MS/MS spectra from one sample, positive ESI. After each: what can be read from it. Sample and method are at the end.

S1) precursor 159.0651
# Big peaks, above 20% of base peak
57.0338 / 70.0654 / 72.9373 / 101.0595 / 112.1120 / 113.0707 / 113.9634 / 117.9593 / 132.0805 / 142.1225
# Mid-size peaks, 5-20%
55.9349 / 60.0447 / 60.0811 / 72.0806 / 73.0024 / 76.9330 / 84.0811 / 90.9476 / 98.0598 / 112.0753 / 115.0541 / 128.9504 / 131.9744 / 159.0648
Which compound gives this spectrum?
By mass alone: 113.0707 C5H9N2O+, 101.0595 C5H9O2+, 98.0598 C5H8NO+, 57.0338 C3H5O+. tR 0.5 min.

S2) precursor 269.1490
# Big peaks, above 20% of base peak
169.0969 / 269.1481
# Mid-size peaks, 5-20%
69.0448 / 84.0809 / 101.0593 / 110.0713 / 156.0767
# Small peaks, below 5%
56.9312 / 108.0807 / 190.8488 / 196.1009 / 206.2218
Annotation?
Best ion formula, uncertain: C13H21N2O4+. This ion alone may not settle the call. tR 0.5 min.
Peak formulas, by exact mass: 69.0448 = C3H5N2+ | 84.0809 = C5H10N+ | 101.0593 = C5H9O2+ | 108.0807 = C7H10N+ | 169.0969 = C8H13N2O2+ | 269.1481 = C13H21N2O4+ (precursor)

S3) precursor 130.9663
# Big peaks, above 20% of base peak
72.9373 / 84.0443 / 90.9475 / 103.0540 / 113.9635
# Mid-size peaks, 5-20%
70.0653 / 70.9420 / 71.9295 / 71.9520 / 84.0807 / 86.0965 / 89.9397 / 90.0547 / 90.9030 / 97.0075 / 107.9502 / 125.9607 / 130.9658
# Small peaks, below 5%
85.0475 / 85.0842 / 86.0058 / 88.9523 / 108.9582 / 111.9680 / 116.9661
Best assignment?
Likely iron adduct ion: FeC2H5NO2+. tR 0.6 min.

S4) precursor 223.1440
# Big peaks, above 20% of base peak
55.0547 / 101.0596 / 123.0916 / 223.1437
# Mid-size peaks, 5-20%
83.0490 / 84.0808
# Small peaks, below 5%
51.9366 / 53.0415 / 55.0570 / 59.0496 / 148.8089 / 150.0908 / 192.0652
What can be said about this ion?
Best ion formula, uncertain: C12H19N2O2+. tR 0.6 min.
Peak formulas, by exact mass: 55.0547 = C4H7+ | 59.0496 = C3H7O+ | 83.0490 = C5H7O+ | 84.0808 = C5H10N+ | 101.0596 = C5H9O2+ | 123.0916 = C7H11N2+ | 150.0908 = C9H12NO+ (C3H7NO lost) | 223.1437 = C12H19N2O2+ (precursor)

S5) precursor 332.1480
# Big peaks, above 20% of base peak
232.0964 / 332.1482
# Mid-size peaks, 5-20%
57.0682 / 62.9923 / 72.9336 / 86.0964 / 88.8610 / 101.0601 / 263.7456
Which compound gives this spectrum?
Best ion formula, uncertain: C18H22NO5+. This scan alone may not settle the call. tR 0.6 min.
Peak formulas, by exact mass: 86.0964 = C5H12N+ | 101.0601 = C5H9O2+ | 232.0964 = C13H14NO3+ | 332.1482 = C18H22NO5+ (precursor)

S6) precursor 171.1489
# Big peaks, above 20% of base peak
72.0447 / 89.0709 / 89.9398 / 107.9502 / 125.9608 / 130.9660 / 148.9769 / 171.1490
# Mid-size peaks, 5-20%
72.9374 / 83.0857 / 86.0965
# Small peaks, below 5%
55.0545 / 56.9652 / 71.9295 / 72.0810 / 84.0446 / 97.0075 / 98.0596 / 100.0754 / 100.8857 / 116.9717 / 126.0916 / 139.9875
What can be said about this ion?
Best ion formula, uncertain: C9H19N2O+. Much of the strong signal is not assigned to this ion. tR 0.6 min.

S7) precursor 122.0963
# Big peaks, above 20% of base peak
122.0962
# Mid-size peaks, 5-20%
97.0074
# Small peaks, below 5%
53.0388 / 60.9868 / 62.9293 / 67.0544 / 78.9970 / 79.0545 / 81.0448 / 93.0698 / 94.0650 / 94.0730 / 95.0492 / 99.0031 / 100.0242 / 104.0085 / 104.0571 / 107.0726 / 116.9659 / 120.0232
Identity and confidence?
Ion C8H12N+, likely [M+H]+ of C8H11N; structure open. tR 0.6 min.

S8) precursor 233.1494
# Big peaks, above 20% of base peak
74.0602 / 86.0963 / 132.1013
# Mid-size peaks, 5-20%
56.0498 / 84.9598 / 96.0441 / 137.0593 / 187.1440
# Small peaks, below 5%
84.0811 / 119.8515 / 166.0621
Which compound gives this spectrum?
Ion C10H21N2O4+, likely [M+H]+ of C10H20N2O4; structure open. Class: Carboxylic acids and derivatives. tR 0.6 min.
Peak formulas, by exact mass: 56.0498 = C3H6N+ | 74.0602 = C3H8NO+ | 84.0811 = C5H10N+ | 86.0963 = C5H12N+ | 96.0441 = C5H6NO+ | 132.1013 = C6H14NO2+ | 137.0593 = C8H9O2+ (C2H12N2O2 lost) | 187.1440 = C9H19N2O2+ (CH2O2 lost)
Candidates for C10H20N2O4 [M+H]+, with the chance of each: Threonylleucine, CC(C)CC(NC(=O)C(N)C(C)O)C(=O)O 0.30 | Thr-Ile, CCC(C)C(NC(=O)C(N)C(C)O)C(=O)O 0.10 | not listed 0.60

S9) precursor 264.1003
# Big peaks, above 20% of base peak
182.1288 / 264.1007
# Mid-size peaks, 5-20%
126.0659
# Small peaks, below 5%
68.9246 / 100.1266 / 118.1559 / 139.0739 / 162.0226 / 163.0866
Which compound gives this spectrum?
By mass alone: 126.0659 C5H8N3O+. Tentative formulas, best first: C9H18N3O4S+ 0.42. tR 0.6 min.

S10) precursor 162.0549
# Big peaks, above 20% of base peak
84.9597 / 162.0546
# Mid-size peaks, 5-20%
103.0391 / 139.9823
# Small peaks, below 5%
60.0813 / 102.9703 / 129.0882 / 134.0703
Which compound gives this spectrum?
Ion formula C9H8NO2+; adduct and structure open. tR 0.6 min.

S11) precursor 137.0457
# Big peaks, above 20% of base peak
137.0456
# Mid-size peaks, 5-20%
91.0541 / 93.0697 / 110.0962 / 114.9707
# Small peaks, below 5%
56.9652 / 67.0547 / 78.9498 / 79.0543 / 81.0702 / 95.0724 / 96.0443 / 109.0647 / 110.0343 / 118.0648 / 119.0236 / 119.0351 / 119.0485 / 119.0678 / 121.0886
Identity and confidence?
Ion formula C5H5N4O+; adduct and structure open. This scan alone may not settle the call. tR 0.6 min.

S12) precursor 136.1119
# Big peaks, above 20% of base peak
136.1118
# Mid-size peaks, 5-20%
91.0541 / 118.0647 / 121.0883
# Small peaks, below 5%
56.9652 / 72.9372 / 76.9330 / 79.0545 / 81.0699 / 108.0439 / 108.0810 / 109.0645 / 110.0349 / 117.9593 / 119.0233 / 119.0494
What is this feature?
Ion formula C9H14N+; adduct and structure open. tR 0.6 min.

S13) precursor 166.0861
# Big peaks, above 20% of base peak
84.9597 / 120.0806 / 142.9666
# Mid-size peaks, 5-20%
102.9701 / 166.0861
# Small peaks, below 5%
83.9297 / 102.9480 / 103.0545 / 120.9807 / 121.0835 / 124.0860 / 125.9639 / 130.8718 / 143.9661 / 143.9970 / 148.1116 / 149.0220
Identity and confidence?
Ion formula C9H12NO2+; adduct and structure open. Much of the strong signal is not assigned to this ion. tR 0.7 min.

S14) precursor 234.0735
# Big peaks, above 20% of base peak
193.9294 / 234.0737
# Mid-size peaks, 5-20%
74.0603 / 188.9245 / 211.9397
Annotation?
Best ion formula, uncertain: C10H13NNaO4+. This ion alone may not settle the call. tR 0.7 min.

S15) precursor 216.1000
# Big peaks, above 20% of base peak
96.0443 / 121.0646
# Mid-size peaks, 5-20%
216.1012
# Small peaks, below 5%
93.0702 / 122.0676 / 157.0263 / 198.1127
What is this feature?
Ion C13H14NO2+, likely [M+H]+ of C13H13NO2; structure open. tR 0.7 min.
Peak formulas, by exact mass: 96.0443 = C5H6NO+ | 121.0646 = C8H9O+ (C5H5NO lost) | 216.1012 = C13H14NO2+ (precursor)

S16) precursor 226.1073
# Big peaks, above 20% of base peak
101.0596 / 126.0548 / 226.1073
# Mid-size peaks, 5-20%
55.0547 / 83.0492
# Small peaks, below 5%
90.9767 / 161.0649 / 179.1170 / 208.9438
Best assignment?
Best ion formula, uncertain: C11H16NO4+. tR 0.8 min.
Peak formulas, by exact mass: 55.0547 = C4H7+ | 83.0492 = C5H7O+ | 101.0596 = C5H9O2+ | 126.0548 = C6H8NO2+ | 226.1073 = C11H16NO4+ (precursor)
Candidates for C11H15NO4 [M+H]+, with the chance of each: 5-(3-hydroxy-2-methyl-4-oxo-1-pyridinyl)pentanoic acid, Cc1c(O)c(=O)ccn1CCCCC(=O)O 0.35 | not listed 0.65

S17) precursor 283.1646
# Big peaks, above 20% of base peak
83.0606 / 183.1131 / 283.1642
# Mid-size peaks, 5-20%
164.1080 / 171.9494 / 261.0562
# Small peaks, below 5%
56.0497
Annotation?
Best ion formula, uncertain: C14H23N2O4+. This scan alone may not settle the call. tR 0.9 min.
Peak formulas, by exact mass: 56.0497 = C3H6N+ | 83.0606 = C4H7N2+ | 183.1131 = C9H15N2O2+ | 283.1642 = C14H23N2O4+ (precursor)

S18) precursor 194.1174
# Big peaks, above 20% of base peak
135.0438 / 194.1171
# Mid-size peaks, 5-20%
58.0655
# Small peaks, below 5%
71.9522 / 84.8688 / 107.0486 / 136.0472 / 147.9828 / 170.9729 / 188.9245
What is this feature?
Tentatively (4-carboxyphenyl)methyl-trimethylazanium, C[N+](C)(C)Cc1ccc(C(=O)O)cc1 (C11H16NO2, [M]+). tR 1.0 min.
Peak formulas, by exact mass: 58.0655 = C3H8N+ | 107.0486 = C7H7O+ (C4H9NO lost) | 135.0438 = C8H7O2+ (C3H9N lost) | 194.1171 = C11H16NO2+ (precursor)
Candidates for C11H16NO2 [M]+, with the chance of each: (4-carboxyphenyl)methyl-trimethylazanium, C[N+](C)(C)Cc1ccc(C(=O)O)cc1 0.58 | (3-carboxyphenyl)methyl-trimethylazanium, C[N+](C)(C)Cc1cccc(C(=O)O)c1 0.06 | not listed 0.36

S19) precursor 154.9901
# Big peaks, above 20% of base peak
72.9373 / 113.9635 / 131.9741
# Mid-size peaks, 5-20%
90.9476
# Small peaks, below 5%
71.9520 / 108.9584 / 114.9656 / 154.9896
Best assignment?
Reads as inorganic or metal-containing ion. tR 1.0 min.

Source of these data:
Organism: Rattus
Mass spectrometer: Q Exactive
Preparation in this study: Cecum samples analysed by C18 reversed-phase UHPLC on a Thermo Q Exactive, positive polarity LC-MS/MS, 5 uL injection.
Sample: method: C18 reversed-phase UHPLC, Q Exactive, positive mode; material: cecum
Study: SEED - Rat Cecum
